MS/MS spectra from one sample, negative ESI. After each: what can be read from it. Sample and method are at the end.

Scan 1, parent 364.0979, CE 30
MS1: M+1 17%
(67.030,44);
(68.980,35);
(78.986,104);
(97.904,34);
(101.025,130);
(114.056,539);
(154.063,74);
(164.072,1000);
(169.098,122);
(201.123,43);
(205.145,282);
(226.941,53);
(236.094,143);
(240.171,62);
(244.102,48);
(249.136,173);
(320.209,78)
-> Fragments with one fitting formula: 169.098 C8H13N2O2-, 114.056 C5H8NO2-, 101.025 C4H5O3-. Tentative formulas, best first: C15H16FN5O3P- (61% of fragment height). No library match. Elutes at 2.0 min.

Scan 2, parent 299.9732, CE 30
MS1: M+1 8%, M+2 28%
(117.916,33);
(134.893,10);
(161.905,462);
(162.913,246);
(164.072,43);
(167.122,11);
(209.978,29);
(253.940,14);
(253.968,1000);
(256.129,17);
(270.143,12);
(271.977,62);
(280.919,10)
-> Reads as inorganic or metal-containing ion. (p = 0.80). Elutes at 2.0 min.

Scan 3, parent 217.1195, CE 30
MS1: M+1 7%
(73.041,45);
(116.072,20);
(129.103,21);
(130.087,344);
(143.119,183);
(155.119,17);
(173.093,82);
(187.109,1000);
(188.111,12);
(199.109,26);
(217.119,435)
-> [M-H]- of C9H18N2O4; probably Serylleucine, CC(C)CC(NC(=O)C(N)CO)C(=O)O or a near isomer. Class: Carboxylic acids and derivatives. (p = 0.71). Elutes at 2.0 min.
Ranked candidates for C9H18N2O4 [M-H]-: Serylleucine, CC(C)CC(NC(=O)C(N)CO)C(=O)O, p=39%; Ser-Ile, CCC(C)C(NC(=O)C(N)CO)C(=O)O, p=12%; other, p=49%
Peak assignments: 73.041 C2H5N2O-; 130.087 C6H12NO2- (C3H5NO2 lost); 143.119 C7H15N2O- (C2H2O3 lost); 173.093 C7H13N2O3- (C2H4O lost); 187.109 C8H15N2O3- (CH2O lost); 217.119 C9H17N2O4- precursor

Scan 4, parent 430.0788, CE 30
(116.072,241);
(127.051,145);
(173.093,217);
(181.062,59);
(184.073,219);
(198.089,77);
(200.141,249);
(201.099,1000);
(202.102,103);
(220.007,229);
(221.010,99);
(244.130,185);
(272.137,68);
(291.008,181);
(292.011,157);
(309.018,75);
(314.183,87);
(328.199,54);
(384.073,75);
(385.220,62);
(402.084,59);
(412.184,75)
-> Fragments with one fitting formula: 173.093 C7H13N2O3-, 127.051 C5H7N2O2-, 116.072 C5H10NO2-. Formula: undetermined. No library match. The spectrum may be mixed. Elutes at 2.0 min.

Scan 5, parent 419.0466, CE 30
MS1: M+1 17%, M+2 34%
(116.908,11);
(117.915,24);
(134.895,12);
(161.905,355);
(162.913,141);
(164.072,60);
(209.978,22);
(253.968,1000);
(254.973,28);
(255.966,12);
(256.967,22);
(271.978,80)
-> Reads as inorganic or metal-containing ion. (p = 0.80). Elutes at 2.0 min.

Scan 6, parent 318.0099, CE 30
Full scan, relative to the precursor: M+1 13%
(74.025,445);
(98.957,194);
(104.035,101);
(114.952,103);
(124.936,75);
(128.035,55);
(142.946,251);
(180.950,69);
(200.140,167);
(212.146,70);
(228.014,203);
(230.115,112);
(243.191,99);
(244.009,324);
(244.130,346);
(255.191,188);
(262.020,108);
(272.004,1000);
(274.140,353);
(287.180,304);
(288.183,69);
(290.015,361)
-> Mass differences fit CO to 290.015, CH2O2 to 272.004, C2H2O3 to 244.009. Tentative formulas, best first: C10H8NO11- (43% of fragment height). If C10H8NO11-: fragment formulas: 290.015 C9H8NO10-, 272.004 C9H6NO9-, 262.020 C8H8NO9-, 244.009 C8H6NO8-, 228.014 C8H6NO7-, 74.025 C2H4NO2-. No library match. Elutes at 2.0 min.

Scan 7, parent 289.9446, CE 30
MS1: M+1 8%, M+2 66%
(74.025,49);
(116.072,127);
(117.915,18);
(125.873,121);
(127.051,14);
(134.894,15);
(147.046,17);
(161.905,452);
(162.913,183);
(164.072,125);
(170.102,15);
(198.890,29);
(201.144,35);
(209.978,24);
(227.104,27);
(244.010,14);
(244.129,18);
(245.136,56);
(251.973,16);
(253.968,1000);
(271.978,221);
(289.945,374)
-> Reads as inorganic or metal-containing ion. (p = 0.80). Elutes at 2.0 min.

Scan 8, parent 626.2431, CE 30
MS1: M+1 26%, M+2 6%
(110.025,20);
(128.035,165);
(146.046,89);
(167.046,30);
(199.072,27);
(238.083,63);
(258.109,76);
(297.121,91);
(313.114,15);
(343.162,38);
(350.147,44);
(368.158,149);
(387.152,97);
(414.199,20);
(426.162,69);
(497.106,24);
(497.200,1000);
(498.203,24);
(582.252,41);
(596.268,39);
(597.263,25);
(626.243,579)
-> Ion C25H36N7O12-, likely [M-H]- of C25H37N7O12; structure open. (p = 0.74). Elutes at 2.0 min.
Peak assignments: 128.035 C5H6NO3-; 146.046 C5H8NO4-; 238.083 C10H12N3O4-; 258.109 C10H16N3O5-; 297.121 C12H17N4O5-; 350.147 C15H20N5O5-; 368.158 C15H22N5O6-; 387.152 C15H23N4O8-; 497.200 C20H29N6O9-; 582.252 C24H36N7O10- (CO2 lost); 626.243 C25H36N7O12- precursor

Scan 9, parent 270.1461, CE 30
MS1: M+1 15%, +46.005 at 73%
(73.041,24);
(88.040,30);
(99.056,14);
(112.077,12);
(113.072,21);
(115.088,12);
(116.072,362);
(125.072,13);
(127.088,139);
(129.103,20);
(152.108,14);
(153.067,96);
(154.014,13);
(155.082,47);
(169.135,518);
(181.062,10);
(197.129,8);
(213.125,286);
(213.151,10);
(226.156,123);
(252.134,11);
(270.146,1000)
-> [M-H]- of C12H21N3O4; a weak lead is Gly-Pro-Val, CC(C)C(NC(=O)C1CCCN1C(=O)CN)C(=O)O or something close to it. (p = 0.52). Elutes at 2.0 min.
Ranked candidates for C12H21N3O4 [M-H]-: Gly-Pro-Val, CC(C)C(NC(=O)C1CCCN1C(=O)CN)C(=O)O, p=52%; other, p=48%
Peak assignments: 73.041 C2H5N2O-; 88.040 C3H6NO2-; 116.072 C5H10NO2-; 127.088 C6H11N2O-; 153.067 C7H9N2O2-; 155.082 C7H11N2O2-; 169.135 C9H17N2O-; 213.125 C10H17N2O3- (C2H3NO lost); 226.156 C11H20N3O2- (CO2 lost); 270.146 C12H20N3O4- precursor

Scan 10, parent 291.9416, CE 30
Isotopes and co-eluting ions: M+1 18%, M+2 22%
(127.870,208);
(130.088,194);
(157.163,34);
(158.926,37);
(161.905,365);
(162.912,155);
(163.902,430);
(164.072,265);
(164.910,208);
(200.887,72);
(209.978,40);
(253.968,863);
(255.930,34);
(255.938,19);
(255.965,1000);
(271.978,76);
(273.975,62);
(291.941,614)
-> Reads as inorganic or metal-containing ion. (p = 0.80). Elutes at 2.0 min.

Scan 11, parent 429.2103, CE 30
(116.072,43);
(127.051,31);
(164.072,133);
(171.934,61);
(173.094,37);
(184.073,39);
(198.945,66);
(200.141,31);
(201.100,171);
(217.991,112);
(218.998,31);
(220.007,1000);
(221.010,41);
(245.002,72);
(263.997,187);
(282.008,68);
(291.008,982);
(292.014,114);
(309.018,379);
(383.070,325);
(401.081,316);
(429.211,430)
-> Ion C17H29N6O7-, likely [M-H]- of C17H30N6O7; structure open. Some main peaks are unassigned, so the spectrum may be mixed. The spectrum may be mixed. Elutes at 2.0 min.

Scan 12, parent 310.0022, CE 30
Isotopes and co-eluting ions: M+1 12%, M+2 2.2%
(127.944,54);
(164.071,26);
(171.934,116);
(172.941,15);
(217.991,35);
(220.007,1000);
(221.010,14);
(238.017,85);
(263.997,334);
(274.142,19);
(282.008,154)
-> Mass differences fit CO to 282.008, CH2O2 to 263.997. Formula: undetermined. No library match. Elutes at 2.0 min.

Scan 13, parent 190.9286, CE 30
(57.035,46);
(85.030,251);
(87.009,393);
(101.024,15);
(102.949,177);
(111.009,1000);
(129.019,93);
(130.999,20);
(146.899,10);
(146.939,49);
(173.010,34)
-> Reads as inorganic or metal-containing ion. (p = 0.80) The spectrum may be mixed. Elutes at 2.1 min.

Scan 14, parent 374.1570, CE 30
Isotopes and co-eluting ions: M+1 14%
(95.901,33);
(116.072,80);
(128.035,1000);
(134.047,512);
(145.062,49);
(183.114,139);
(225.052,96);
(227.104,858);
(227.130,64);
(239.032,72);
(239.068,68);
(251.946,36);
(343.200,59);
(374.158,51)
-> Best ion formula, uncertain: C15H24N3O8-. (p = 0.68). Elutes at 2.1 min.
Ranked candidates for C15H25N3O8 [M-H]-: Glu-Glu-Val, CC(C)C(NC(=O)C(CCC(=O)O)NC(=O)C(N)CCC(=O)O)C(=O)O, p=43%; other, p=57%
Peak assignments: 116.072 C5H10NO2-; 128.035 C5H6NO3-; 145.062 C5H9N2O3-; 183.114 C9H15N2O2-; 225.052 C9H9N2O5-; 227.104 C10H15N2O4-; 239.068 C10H11N2O5-; 374.158 C15H24N3O8- precursor

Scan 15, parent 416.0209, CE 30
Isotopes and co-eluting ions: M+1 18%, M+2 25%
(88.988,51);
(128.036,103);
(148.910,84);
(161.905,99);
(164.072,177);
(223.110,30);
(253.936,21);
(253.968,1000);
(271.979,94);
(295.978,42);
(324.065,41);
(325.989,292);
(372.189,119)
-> Mass differences fit C6H10O5 to 253.968. Fragments with one fitting formula: 128.036 C5H6NO3-. Formula: undetermined. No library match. Elutes at 2.1 min.

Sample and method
Species: Lacticaseibacillus casei
Acquired on: Thermo Orbitrap Exploris 120
Method: negative ion mode, reversed phase
Time: 2 hours
Material: bacterial cells
Dose: 1.5 mM
Treatment: hydrogen peroxide oxidative stress
Genotype: wild type
Medium: MRS
Project: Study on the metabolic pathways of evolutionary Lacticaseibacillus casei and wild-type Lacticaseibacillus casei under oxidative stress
